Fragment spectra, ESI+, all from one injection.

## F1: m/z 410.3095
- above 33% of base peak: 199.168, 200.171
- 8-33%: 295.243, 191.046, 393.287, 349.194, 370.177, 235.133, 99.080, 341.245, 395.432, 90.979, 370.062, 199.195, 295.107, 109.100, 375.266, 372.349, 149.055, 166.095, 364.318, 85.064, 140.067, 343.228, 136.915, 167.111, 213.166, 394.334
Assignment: The ion is C20H44NO7+. A better scan would help confirm this. Some main peaks are unassigned, so the spectrum may be mixed. Elutes at 5.8 min.

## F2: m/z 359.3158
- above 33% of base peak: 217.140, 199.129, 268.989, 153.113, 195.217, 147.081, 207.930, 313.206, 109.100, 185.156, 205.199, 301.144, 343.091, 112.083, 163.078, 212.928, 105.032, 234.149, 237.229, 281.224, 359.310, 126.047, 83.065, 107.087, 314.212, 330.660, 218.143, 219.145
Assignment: Tentative composition C21H43O4+. The call may need more than this one scan. Some main peaks are unassigned, so the spectrum may be mixed. Elutes at 5.9 min.

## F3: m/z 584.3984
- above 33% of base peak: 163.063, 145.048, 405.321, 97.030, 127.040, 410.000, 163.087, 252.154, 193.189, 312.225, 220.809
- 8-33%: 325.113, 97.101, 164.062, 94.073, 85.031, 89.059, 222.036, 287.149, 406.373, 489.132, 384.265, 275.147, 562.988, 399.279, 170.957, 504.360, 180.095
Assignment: Tentative composition C28H58NO11+. Some main peaks are unassigned, so the spectrum may be mixed. Elutes at 6.0 min.

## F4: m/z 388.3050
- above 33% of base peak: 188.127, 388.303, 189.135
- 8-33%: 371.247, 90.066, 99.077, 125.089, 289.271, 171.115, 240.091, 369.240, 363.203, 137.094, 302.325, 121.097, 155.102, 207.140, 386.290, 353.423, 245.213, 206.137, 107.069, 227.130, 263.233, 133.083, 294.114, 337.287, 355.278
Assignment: The ion is C19H43NNaO5+. Another ion of the same compound would help confirm this. Elutes at 6.6 min.

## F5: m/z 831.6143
- above 33% of base peak: 427.303
- 8-33%: 424.302, 428.304, 425.306, 188.128, 426.309, 415.274, 436.297, 829.385, 503.968, 594.454, 425.370, 127.150, 181.081, 127.035 [C4H8NaO3+], 177.157, 167.147, 415.325, 420.272, 268.269
- below 8%: 787.186, 485.267, 539.346 [C26H51O11+], 770.377, 820.489, 383.202, 414.314, 791.694
Assignment: C44H88NaO12+; most likely C22H44O6 as [2M+Na]+. No structure assigned. Another ion of the same compound would help confirm this. Elutes at 6.8 min.

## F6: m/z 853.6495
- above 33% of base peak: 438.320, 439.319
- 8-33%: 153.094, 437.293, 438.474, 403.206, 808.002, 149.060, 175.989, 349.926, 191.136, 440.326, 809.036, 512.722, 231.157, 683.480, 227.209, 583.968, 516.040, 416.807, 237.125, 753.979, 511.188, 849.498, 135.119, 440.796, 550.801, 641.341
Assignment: The ion is C46H90N2NaO10+. Another ion of the same compound would help confirm this. Some main peaks are unassigned, so the spectrum may be mixed. Elutes at 7.3 min.

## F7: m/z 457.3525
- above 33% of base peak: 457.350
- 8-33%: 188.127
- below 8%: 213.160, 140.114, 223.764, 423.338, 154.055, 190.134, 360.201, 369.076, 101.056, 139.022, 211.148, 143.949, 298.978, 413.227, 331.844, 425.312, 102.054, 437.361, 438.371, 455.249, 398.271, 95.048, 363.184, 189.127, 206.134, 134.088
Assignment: Tentative composition C24H50NaO6+. Another ion of the same compound would help confirm this. Elutes at 7.6 min.

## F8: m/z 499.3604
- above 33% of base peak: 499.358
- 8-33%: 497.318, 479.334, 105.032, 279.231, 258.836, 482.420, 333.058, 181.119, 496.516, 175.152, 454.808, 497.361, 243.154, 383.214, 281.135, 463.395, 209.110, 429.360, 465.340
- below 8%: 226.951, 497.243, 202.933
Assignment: The ion is C26H52NaO7+. Another ion of the same compound would help confirm this. Elutes at 7.9 min.

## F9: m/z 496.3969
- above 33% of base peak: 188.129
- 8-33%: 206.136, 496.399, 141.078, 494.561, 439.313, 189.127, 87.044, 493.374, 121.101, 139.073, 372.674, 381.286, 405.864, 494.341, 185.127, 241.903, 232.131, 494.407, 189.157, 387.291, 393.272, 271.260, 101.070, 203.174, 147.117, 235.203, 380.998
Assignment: Small ions: 147.117 C11H15+, 121.101 C9H13+, 101.070 C4H9N2O+, 87.044 C4H7O2+. No confident formula. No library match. Elutes at 8.2 min.

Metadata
Organism or sample type: Homo sapiens
MS platform: maXis
Run details: time: week 5.5; treatment: common beauty products applied; material: skin swab, Face; method: C18 positive ESI, maXis Q-TOF; clinical group: healthy
Data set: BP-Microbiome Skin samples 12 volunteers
